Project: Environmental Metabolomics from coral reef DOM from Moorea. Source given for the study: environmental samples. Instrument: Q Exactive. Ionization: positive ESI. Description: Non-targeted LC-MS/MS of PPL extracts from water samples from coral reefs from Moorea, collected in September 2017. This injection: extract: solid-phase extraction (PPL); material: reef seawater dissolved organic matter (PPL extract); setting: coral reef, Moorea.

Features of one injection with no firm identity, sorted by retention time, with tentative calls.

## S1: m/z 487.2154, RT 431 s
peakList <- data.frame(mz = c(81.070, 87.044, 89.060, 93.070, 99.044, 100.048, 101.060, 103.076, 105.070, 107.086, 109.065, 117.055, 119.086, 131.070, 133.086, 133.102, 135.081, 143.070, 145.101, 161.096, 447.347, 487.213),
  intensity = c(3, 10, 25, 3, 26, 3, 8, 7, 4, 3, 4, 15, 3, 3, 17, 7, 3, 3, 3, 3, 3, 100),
  assignment = c("C6H9+", "C4H7O2+", "C4H9O2+", "C7H9+", "C5H7O2+", NA, "C5H9O2+", "C5H11O2+", "C8H9+", "C8H11+", "C7H9O+", "C5H9O3+", "C9H11+", "C6H11O3+", "C6H13O3+", "C10H13+", "C9H11O+", "C7H11O3+", "C11H13+", "C11H13O+", NA, "C21H36NaO11+ (precursor)"))
ID: C21H36NaO11+; most likely C21H36O11 as [M+Na]+. No structure assigned. This ion alone may not settle the call.

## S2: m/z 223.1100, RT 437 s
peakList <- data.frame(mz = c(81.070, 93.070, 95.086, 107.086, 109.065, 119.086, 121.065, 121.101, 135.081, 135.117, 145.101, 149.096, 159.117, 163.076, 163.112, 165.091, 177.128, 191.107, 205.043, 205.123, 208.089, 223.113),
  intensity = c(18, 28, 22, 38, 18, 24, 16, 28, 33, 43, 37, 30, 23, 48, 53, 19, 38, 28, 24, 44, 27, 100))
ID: By mass alone: 159.117 C12H15+, 149.096 C10H13O+, 145.101 C11H13+, 135.117 C10H15+, 135.081 C9H11O+, 121.101 C9H13+, 121.065 C8H9O+, 119.086 C9H11+, 109.065 C7H9O+, 107.086 C8H11+, 95.086 C7H11+, 93.070 C7H9+, 81.070 C6H9+. No confident formula. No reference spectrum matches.

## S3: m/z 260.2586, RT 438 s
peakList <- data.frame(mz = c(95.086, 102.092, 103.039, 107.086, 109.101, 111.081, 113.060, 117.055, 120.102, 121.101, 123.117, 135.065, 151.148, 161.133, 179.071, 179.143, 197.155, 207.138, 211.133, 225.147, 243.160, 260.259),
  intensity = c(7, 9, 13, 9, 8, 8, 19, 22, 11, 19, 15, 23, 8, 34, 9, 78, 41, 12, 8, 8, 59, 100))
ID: By mass alone: 120.102 C5H14NO2+, 102.092 C5H12NO+. No confident formula. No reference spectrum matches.

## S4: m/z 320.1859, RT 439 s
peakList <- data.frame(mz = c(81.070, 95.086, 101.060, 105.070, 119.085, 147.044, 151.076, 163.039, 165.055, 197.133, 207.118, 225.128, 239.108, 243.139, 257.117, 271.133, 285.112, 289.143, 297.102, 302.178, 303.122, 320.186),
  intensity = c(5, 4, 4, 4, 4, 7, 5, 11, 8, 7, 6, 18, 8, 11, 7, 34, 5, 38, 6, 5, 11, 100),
  assignment = c("C6H9+", "C7H11+", "C5H9O2+", "C8H9+", "C9H11+", "C9H7O2+", "C9H11O2+", "C9H7O3+", "C9H9O3+", "C15H17+", "C16H15+", "C16H17O+", NA, "C16H19O2+", "C16H17O3+", "C17H19O3+", NA, "C17H21O4+", NA, NA, NA, "C18H26NO4+ (precursor)"))
ID: C18H26NO4+; most likely C18H22O4 as [M+NH4]+. No structure assigned.

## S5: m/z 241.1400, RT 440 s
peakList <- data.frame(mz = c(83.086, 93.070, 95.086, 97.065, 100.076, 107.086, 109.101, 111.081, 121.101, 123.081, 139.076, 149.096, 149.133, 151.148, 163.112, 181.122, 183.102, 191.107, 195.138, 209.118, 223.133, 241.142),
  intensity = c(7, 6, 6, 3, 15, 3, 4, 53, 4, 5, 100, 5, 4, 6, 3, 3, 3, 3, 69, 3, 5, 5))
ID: By mass alone: 83.086 C6H11+. No confident formula. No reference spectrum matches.

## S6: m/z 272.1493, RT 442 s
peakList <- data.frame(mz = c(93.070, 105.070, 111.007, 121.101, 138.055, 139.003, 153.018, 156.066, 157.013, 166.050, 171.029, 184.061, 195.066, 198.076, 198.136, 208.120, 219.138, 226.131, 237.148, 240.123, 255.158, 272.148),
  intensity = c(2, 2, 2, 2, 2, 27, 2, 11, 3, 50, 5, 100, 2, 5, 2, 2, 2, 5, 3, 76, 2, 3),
  assignment = c(NA, NA, NA, NA, NA, NA, NA, "C7H10NO3+", NA, NA, "C7H7O5+", "C8H10NO4+", NA, "C9H12NO4+", NA, NA, NA, NA, NA, "C12H18NO4+", NA, "C13H22NO5+ (precursor)"))
ID: Ion formula probably C13H22NO5+. This ion alone may not settle the call.

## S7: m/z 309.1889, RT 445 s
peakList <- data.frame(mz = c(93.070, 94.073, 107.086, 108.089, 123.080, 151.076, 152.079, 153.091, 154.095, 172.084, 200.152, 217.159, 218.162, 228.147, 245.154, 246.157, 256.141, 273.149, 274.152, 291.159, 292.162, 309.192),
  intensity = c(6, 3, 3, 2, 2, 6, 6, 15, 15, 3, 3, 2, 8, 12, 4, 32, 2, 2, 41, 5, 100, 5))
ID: Precursor loses NH3 to 292.162, H2O + NH3 to 274.152. By mass alone: 153.091 C9H13O2+, 151.076 C9H11O2+, 93.070 C7H9+. No confident formula. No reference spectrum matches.

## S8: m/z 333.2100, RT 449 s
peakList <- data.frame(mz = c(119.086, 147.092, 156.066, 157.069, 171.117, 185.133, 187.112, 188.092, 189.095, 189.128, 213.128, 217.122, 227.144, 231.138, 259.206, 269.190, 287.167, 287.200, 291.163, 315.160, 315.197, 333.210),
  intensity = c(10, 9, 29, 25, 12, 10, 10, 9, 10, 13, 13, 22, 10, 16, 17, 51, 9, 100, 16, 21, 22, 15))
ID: Precursor loses C3H6 to 291.163. By mass alone: 171.117 C13H15+, 119.086 C9H11+. No confident formula. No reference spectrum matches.

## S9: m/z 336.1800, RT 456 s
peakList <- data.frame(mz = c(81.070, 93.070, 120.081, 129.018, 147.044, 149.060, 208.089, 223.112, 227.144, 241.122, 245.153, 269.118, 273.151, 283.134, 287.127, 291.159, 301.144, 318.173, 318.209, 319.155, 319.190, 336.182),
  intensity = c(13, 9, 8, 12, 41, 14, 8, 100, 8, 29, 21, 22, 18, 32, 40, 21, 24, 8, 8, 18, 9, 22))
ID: Precursor loses CH3NO to 291.159. Formula candidates: C18H26NO5+ (89% of fragment height). Assuming C18H26NO5+: assigned ions: 319.155 C18H23O5+, 301.144 C18H21O4+, 291.159 C17H23O4+, 287.127 C17H19O4+, 283.134 C18H19O3+, 269.118 C17H17O3+, 245.153 C16H21O2+, 241.122 C16H17O2+, 227.144 C16H19O+, 223.112 C16H15O+, 149.060 C9H9O2+, 147.044 C9H7O2+, 129.018 C5H5O4+, 120.081 C8H10N+, 93.070 C7H9+, 81.070 C6H9+. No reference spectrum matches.

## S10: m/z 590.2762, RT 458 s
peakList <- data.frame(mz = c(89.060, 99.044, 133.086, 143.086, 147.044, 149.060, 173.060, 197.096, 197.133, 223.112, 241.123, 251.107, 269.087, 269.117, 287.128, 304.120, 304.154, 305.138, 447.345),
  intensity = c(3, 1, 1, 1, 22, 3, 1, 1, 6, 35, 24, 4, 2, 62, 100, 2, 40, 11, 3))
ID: Formula candidates: C34H40NO8+ (93% of fragment height). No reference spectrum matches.

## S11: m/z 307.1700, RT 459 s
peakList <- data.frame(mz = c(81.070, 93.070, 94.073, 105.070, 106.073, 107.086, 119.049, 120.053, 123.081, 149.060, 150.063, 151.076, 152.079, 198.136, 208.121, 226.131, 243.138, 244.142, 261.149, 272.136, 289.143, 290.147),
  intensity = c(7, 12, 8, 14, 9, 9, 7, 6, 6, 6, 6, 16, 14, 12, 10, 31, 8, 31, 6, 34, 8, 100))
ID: By mass alone: 151.076 C9H11O2+, 123.081 C8H11O+, 107.086 C8H11+, 105.070 C8H9+, 93.070 C7H9+, 81.070 C6H9+. No confident formula. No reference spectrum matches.

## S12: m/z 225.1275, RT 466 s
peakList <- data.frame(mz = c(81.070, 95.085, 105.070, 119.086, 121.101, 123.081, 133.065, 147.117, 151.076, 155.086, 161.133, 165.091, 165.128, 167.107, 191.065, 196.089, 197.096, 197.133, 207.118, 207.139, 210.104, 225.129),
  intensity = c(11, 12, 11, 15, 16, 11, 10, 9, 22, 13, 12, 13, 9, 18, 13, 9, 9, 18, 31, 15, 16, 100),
  assignment = c("C6H9+", "C7H11+", "C8H9+", "C9H11+", "C9H13+", "C8H11O+", "C9H9O+", NA, NA, "C12H11+", NA, NA, NA, NA, NA, "C14H12O+•", "C14H13O+", "C15H17+", "C16H15+", NA, "C15H14O+•", "C16H17O+ (precursor)"))
ID: Ion formula probably C16H17O+.

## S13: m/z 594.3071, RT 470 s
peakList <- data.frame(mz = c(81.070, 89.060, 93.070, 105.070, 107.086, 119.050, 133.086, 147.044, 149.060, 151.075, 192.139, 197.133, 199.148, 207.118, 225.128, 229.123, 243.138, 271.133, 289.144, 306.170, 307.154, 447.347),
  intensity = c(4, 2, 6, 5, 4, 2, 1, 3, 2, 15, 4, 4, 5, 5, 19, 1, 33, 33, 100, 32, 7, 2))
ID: Formula candidates: C34H44NO8+ (96% of fragment height). Assuming C34H44NO8+: peaks explained: 307.154 C17H23O5+, 306.170 C17H24NO4+, 289.144 C17H21O4+, 271.133 C17H19O3+, 243.138 C16H19O2+, 225.128 C16H17O+, 207.118 C16H15+, 199.148 C15H19+, 197.133 C15H17+, 151.075 C9H11O2+, 105.070 C8H9+, 93.070 C7H9+. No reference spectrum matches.

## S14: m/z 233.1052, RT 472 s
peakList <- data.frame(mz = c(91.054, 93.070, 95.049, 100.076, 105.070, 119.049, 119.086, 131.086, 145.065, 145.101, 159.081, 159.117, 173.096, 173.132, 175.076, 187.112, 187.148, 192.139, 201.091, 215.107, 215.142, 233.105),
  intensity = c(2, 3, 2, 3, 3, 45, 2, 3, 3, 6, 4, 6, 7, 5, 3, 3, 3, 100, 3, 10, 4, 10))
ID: Ion formula probably C14H14N2Na+. This ion alone may not settle the call. Some main peaks are unassigned, so the spectrum may be mixed.

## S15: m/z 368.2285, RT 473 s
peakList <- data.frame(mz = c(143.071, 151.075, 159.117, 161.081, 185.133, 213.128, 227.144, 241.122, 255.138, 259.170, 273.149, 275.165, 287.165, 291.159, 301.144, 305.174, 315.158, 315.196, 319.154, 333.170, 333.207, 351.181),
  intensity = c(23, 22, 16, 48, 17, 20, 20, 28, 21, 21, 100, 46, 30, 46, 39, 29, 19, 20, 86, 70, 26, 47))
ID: The ion is C16H34NO8+. This ion alone may not settle the call. Some main peaks are unassigned, so the spectrum may be mixed.

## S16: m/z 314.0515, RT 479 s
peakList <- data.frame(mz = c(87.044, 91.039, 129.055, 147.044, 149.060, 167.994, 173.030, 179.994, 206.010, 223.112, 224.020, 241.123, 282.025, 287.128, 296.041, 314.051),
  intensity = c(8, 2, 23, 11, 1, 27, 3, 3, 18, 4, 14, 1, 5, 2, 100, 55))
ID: Precursor loses H2O to 296.041, C6H10O4 to 167.994. Formula candidates: C9H14N3NaO6P+ (91% of fragment height). Top candidate: [M+Na]+ of C9H14N3O6P. Assuming C9H14N3NaO6P+: peaks explained: 296.041 C9H12N3NaO5P+, 282.025 C8H10N3NaO5P+, 87.044 C4H7O2+. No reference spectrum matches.

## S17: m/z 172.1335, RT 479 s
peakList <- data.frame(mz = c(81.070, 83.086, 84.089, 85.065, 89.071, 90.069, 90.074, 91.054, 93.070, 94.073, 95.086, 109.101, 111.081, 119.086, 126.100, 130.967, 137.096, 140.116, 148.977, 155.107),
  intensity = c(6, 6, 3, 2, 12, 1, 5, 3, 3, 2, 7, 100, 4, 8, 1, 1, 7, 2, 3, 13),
  assignment = c("C6H9+", "C6H11+", NA, NA, NA, NA, NA, NA, NA, NA, "C7H11+", "C8H13+", "C7H11O+", "C9H11+", NA, NA, "C9H13O+", NA, NA, "C9H15O2+"))
ID: C9H18NO2+; most likely C9H14O2 as [M+NH4]+. No structure assigned.

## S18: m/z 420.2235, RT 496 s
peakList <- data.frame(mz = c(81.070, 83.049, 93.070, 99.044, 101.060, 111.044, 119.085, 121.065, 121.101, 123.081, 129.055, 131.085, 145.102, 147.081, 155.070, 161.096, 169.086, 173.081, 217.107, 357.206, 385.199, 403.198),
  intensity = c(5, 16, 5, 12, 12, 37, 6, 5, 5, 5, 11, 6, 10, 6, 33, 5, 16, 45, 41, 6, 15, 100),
  assignment = c("C6H9+", "C5H7O+", "C7H9+", "C5H7O2+", "C5H9O2+", "C6H7O2+", "C9H11+", "C8H9O+", "C9H13+", "C8H11O+", "C6H9O3+", "C10H11+", "C11H13+", "C10H11O+", "C8H11O3+", "C11H13O+", "C9H13O3+", "C8H13O4+", "C10H17O5+", NA, NA, NA))
ID: C19H34NO9+; most likely C19H30O9 as [M+NH4]+. No structure assigned.

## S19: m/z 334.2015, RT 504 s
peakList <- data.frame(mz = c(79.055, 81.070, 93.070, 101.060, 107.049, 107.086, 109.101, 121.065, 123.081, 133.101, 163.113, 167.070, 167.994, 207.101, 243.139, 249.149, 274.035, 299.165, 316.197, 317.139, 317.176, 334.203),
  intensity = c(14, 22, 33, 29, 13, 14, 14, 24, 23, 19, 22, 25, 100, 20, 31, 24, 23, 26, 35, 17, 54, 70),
  assignment = c("C6H7+", "C6H9+", "C7H9+", "C5H9O2+", "C7H7O+", "C8H11+", "C8H13+", "C8H9O+", "C8H11O+", "C10H13+", "C11H15O+", "C9H11O3+", NA, NA, "C16H19O2+", "C15H21O3+", NA, "C19H23O3+", NA, NA, "C19H25O4+", "C19H28NO4+ (precursor)"))
ID: C19H28NO4+; most likely C19H24O4 as [M+NH4]+. No structure assigned.

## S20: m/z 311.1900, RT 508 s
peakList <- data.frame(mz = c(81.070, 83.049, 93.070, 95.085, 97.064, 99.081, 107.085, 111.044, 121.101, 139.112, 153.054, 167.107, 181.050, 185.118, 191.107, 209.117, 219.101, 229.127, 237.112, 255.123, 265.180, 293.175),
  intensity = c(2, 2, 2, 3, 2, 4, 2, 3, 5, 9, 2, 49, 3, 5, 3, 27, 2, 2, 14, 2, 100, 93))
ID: By mass alone: 139.112 C9H15O+. No confident formula. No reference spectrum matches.

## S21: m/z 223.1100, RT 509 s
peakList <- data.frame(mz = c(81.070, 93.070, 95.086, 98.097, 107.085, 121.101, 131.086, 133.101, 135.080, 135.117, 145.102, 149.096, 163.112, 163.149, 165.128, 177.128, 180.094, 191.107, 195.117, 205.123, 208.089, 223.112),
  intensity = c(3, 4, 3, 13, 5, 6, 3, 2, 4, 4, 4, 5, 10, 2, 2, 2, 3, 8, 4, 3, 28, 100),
  assignment = c("C6H9+", "C7H9+", NA, NA, "C8H11+", NA, "C10H11+", NA, "C9H11O+", NA, NA, NA, NA, NA, NA, NA, "C14H12+•", NA, "C15H15+", NA, "C15H12O+•", "C16H15O+ (precursor)"))
ID: Ion formula probably C16H15O+.

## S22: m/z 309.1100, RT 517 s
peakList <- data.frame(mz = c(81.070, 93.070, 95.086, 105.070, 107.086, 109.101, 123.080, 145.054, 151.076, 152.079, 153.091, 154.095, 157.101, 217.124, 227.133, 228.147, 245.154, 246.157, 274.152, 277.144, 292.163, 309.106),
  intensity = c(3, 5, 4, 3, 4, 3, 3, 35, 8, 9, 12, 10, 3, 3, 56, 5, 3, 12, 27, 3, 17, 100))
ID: By mass alone: 153.091 C9H13O2+, 151.076 C9H11O2+, 123.080 C8H11O+, 107.086 C8H11+, 95.086 C7H11+, 93.070 C7H9+, 81.070 C6H9+. No confident formula. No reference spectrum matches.
